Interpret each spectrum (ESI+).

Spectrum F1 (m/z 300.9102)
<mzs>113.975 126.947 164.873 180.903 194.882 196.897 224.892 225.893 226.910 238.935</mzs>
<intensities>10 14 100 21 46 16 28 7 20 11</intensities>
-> Neutral losses: C2H2O3 to 226.910. Retention 17.2 min.

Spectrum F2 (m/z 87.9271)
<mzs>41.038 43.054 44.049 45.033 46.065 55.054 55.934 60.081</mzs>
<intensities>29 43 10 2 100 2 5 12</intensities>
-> No confident match or formula. Retention 17.2 min.

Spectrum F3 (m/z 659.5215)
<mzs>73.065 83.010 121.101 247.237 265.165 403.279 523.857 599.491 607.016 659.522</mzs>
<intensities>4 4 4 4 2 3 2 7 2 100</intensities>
<label>"C4H9O+" "C2H4NaO2+" "C9H13+" "" "C12H25O6+" "C23H40NaO4+" "" "" "" "precursor"</label>
-> Tentative composition C39H72NaO6+. Retention 17.4 min.

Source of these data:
Organism or sample type: Homo sapiens
Instrument: 6545 Q-TOF LC/MS
Method: reversed-phase LC
Dose: 5 uL injection
Dataset: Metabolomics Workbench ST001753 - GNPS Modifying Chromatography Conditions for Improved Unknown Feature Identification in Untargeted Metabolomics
